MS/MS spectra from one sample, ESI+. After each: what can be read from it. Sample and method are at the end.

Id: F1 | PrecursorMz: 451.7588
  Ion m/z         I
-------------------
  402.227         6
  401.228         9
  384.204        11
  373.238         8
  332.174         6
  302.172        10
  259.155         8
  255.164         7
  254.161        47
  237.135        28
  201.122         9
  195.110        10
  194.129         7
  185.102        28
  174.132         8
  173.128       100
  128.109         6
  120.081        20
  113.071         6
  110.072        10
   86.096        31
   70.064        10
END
By mass alone: 120.081 C8H10N+, 113.071 C5H9N2O+, 86.096 C5H12N+, 70.064 C4H8N+. RT 221 s.

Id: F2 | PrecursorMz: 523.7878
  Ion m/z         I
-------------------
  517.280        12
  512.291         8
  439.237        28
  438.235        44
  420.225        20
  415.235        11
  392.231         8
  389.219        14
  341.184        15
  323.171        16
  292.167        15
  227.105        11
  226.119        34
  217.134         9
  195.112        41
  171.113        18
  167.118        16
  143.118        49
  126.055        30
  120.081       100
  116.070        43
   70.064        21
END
By mass alone: 167.118 C9H15N2O+, 143.118 C7H15N2O+, 120.081 C8H10N+, 116.070 C5H10NO2+, 70.064 C4H8N+. RT 224 s.

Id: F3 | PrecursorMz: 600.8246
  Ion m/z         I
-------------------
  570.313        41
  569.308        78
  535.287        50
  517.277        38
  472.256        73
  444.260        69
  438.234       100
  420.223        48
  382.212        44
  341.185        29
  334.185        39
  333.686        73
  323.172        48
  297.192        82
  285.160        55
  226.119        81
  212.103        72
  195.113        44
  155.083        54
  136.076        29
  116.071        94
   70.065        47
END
By mass alone: 136.076 C8H10NO+, 116.071 C5H10NO2+, 70.065 C4H8N+. RT 227 s.

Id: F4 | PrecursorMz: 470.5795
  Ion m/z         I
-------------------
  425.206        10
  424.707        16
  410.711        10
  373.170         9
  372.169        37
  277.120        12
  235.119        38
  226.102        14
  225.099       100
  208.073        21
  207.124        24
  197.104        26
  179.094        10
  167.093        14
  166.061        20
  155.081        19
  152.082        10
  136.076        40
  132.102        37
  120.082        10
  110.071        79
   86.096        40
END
By mass alone: 120.082 C8H10N+, 86.096 C5H12N+. RT 241 s.

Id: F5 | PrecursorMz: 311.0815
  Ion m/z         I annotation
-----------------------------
  311.080        17 C12H15N4O4S+ precursor
  245.103        11 C12H13N4O2+ (loss of H2O2S)
  230.082         6
  218.023         8 C6H8N3O4S+ (loss of C6H7N)
  173.059        12 C9H7N3O+•
  157.081         5
  157.014         3
  156.077       100 C6H10N3O2+
  156.011        30 C6H6NO2S+
  155.069         8
  154.060        12
  141.054         3
  127.050         4
  126.066         2
  125.058         2
  110.069         4
  109.047         3
  108.044        46 C6H6NO+
   93.055         3
   92.050        23  C6H6N+
END
Likely Sulfadimethoxine, COc1cc(NS(=O)(=O)c2ccc(N)cc2)nc(OC)n1 (C12H14N4O4S, [M+H]+). Likely class: Benzene and substituted derivatives. Estimated probability 0.79. RT 242 s.
Chance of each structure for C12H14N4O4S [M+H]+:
- Sulfadimethoxine, COc1cc(NS(=O)(=O)c2ccc(N)cc2)nc(OC)n1: 79%
- sulphamoprine, COc1cc(OC)nc(NS(=O)(=O)c2ccc(N)cc2)n1: 9%
- Sulfadoxine, COc1ncnc(NS(=O)(=O)c2ccc(N)cc2)c1OC: 5%
- other: 7%

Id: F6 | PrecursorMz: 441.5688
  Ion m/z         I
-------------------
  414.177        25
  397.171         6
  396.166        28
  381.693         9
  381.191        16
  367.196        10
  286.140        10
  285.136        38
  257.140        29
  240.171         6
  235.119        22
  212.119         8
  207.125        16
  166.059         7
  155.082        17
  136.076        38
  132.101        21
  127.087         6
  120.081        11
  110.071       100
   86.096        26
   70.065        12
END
By mass alone: 136.076 C8H10NO+, 127.087 C6H11N2O+, 120.081 C8H10N+, 86.096 C5H12N+, 70.065 C4H8N+. RT 243 s.

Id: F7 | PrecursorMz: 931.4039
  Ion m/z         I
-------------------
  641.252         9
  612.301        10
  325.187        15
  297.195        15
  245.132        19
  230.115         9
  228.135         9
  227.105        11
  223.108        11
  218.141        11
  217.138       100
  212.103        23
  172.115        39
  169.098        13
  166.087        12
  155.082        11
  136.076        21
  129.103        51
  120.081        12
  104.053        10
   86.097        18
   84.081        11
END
By mass alone: 166.087 C9H12NO2+, 129.103 C6H13N2O+, 120.081 C8H10N+, 86.097 C5H12N+, 84.081 C5H10N+. RT 252 s.

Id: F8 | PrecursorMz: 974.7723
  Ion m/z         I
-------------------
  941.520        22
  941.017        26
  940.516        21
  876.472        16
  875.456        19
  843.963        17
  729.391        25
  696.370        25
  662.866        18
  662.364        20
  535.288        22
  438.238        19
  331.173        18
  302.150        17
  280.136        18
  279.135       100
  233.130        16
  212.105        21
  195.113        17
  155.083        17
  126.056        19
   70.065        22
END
By mass alone: 126.056 C6H8NO2+, 70.065 C4H8N+. RT 266 s.

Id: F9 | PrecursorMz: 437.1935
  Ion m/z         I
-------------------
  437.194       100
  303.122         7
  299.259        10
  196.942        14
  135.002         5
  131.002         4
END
Ion formula C24H30NaO6+; adduct and structure open. This scan alone may not settle the call. RT 370 s.

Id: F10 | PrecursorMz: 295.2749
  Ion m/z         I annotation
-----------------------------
  295.275       100 C18H35N2O+ precursor
  293.296         6
  236.236         6 C16H30N+ (loss of C2H5NO)
  212.241         4
  123.092         4 C7H11N2+
   96.068         8
   95.061         6 C5H7N2+
   71.061         4 C3H7N2+
END
Tentative composition C18H35N2O+. Estimated probability 0.72. RT 402 s.
Chance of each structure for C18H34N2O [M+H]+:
- 1-(1-methylpyrazol-4-yl)tetradecan-3-ol, CCCCCCCCCCCC(O)CCc1cnn(C)c1: 9%
- 1-(2-methylpyrazol-3-yl)tetradecan-3-ol, CCCCCCCCCCCC(O)CCc1ccnn1C: 5%
- 1-(1-methylimidazol-2-yl)tetradecan-3-ol, CCCCCCCCCCCC(O)CCc1nccn1C: 4%
- other: 82%

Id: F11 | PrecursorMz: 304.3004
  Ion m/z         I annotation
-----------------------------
  304.301       100 C21H38N+ precursor
  136.932         1
   85.100         1
   81.052         2
   80.050        26  C5H6N+
END
[M]+ of C21H38N; probably Cetylpyridinium, CCCCCCCCCCCCCCCC[n+]1ccccc1 or a near isomer. Likely class: Pyridines and derivatives. Estimated probability 0.81. RT 420 s.
Chance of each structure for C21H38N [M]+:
- Cetylpyridinium, CCCCCCCCCCCCCCCC[n+]1ccccc1: 81%
- other: 19%

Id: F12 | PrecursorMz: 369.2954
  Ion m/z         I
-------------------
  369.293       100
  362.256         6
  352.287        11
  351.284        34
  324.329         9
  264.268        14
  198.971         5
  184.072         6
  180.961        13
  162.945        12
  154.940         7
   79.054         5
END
Mass differences fit H2O to 351.284. By mass alone: 79.054 C6H7+. RT 446 s.

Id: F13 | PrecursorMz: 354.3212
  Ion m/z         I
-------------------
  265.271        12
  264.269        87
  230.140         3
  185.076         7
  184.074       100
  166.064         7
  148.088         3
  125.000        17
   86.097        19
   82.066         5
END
By mass alone: 86.097 C5H12N+, 82.066 C5H8N+. RT 458 s.

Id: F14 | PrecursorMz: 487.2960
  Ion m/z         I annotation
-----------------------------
  431.236        10 C25H36O4P+ (loss of C4H8)
  393.186         4
  376.176        35
  375.172       100 C21H28O4P+
  320.114        26
  319.109        66 C17H20O4P+
  263.047        36 C13H12O4P+
  178.933         6
END
[M+H]+ of C29H43O4P; best candidate, uncertain: CC(C)(C)c1cc2c(c(C(C)(C)C)c1)OP(=O)(O)Oc1c(cc(C(C)(C)C)cc1C(C)(C)C)C2. Likely class: Organic phosphoric acids and derivatives. Estimated probability 0.52. RT 458 s.
Chance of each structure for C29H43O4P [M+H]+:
- CC(C)(C)c1cc2c(c(C(C)(C)C)c1)OP(=O)(O)Oc1c(cc(C(C)(C)C)cc1C(C)(C)C)C2: 52%
- CC(C)(C)c1ccc2c(C(C)(C)C)c1Cc1c(C(C)(C)C)ccc(c1C(C)(C)C)OP(=O)(O)O2: 4%
- COP1(=O)Oc2c(cc(C(C)(C)C)cc2C(C)(C)C)-c2cc(C(C)(C)C)cc(C(C)(C)C)c2O1: 4%
- CC(C)(C)c1cc2c(c(C(C)(C)C)c1)Cc1c(cc(C(C)(C)C)cc1C(C)(C)C)OP(=O)(O)O2: 4%
- other: 36%

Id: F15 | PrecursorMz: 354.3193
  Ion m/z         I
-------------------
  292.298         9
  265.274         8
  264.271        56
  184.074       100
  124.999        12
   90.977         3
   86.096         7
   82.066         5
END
By mass alone: 86.096 C5H12N+, 82.066 C5H8N+. RT 466 s.

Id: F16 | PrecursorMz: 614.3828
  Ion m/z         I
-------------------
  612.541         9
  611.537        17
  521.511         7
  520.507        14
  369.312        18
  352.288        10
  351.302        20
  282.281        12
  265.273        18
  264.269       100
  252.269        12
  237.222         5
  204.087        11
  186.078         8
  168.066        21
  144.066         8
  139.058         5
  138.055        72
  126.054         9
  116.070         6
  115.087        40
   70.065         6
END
By mass alone: 144.066 C6H10NO3+, 116.070 C5H10NO2+, 115.087 C5H11N2O+, 70.065 C4H8N+. RT 538 s.

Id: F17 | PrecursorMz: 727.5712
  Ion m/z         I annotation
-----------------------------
  727.570        54 C39H81N2NaO6P+ precursor
  681.481         7
  670.505         8
  669.501        35
  668.498       100 C36H72NNaO6P+ (loss of C3H9N)
  589.550         9
  588.541        11
  587.539        33
  545.510        23
  544.508        75
  522.527         8 C34H68NO2+
  392.292        14
  390.276         7
  364.291         7
  364.261         8
  363.289        29
  340.294        10
  339.290        43
  337.273        31
  335.257         7
  184.074        36
  146.982        41 C2H5NaO4P+
END
Ion C39H81N2NaO6P+, likely [M+Na]+ of C39H81N2O6P; structure open. This scan alone may not settle the call. Estimated probability 0.77. RT 543 s.

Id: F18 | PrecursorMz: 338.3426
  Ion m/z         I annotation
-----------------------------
  338.342        52 C22H44NO+ precursor
  321.314        26 C22H41O+ (loss of NH3)
  303.305        34 C22H39+ (loss of H2O + NH3)
  163.148        27 C12H19+
  149.132        54 C11H17+
  139.111        40 C9H15O+
  135.117        69 C10H15+
  125.096        38 C8H13O+
  121.101        51  C9H13+
  114.091        47 C6H12NO+
  111.117        32  C8H15+
  111.080        36 C7H11O+
  109.101        41  C8H13+
  107.085        44  C8H11+
  100.076        46 C5H10NO+
   97.101       100  C7H13+
   97.065        47  C6H9O+
   95.085        55  C7H11+
   93.070        54   C7H9+
   83.086        90  C6H11+
   81.069        39   C6H9+
   69.070        41   C5H9+
END
Ion C22H44NO+, likely [M+H]+ of C22H43NO; structure open. Likely class: Fatty Acyls. Estimated probability 0.96. RT 553 s.

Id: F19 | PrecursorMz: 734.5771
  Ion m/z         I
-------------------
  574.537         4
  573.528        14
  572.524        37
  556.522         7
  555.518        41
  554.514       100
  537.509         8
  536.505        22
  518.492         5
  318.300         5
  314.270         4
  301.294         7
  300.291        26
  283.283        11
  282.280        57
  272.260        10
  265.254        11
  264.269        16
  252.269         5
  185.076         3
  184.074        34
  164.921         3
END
Mass differences fit C6H10O5 to 572.524, C6H12O6 to 554.514. RT 556 s.

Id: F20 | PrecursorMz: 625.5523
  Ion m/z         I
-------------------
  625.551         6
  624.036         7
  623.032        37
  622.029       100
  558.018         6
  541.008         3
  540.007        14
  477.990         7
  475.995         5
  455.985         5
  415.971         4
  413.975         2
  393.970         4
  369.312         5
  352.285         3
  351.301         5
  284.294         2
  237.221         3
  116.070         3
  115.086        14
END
Ion formula C37H73N2O5+; adduct and structure open. Some main peaks are unassigned, so the spectrum may be mixed. RT 559 s.

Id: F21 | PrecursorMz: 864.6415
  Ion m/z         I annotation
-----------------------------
  844.620         3
  603.538         3
  602.525         3
  601.512         3
  542.536         4
  541.538        27
  540.535        76 C34H70NO3+
  524.536         9
  523.527        41
  522.523       100 C34H68NO2+
  520.508         5 C34H66NO2+
  504.520         4
  305.982         3
  302.307        14 C18H40NO2+
  285.302         4
  284.295        31 C18H38NO+
  282.283         4
  266.286        10 C18H36N+
  265.273         3
  264.269        26 C18H34N+
  256.266         6
  184.075         3
END
A weak lead: Hex2Cer 34:0;O2, C46H89NO13, [M+H]+. Estimated probability 0.62. RT 578 s.

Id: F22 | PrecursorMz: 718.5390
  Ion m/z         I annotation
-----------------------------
  579.528         6
  578.523        20
  577.519        50 C37H69O4+
  576.510        10 C33H71NO4P+
  575.503        20 C37H67O4+
  536.501         5 C34H66NO3+
  519.496         3
  518.495         8 C34H64NO2+
  339.289         6 C21H39O3+
  338.277         8
  337.274         8 C21H37O3+
  308.294         4
  282.281         9 C18H36NO+
  265.272         7
  264.270        35 C18H34N+
  252.268         8 C17H34N+
  185.076         5
  184.074       100 C5H15NO4P+
  125.000         3
  121.101         3
  109.101         4
   95.085         4  C7H11+
END
Ion formula C39H77NO8P+; adduct and structure open. Likely class: Glycerophospholipids. This scan alone may not settle the call. Estimated probability 0.93. RT 579 s.

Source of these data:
Organism: Homo sapiens
MS platform: maXis
Time: time point 1
Extract: methanol
Treatment: before tooth brushing
Material: saliva
Data set: SEED - Saliva Metabolomics
Repository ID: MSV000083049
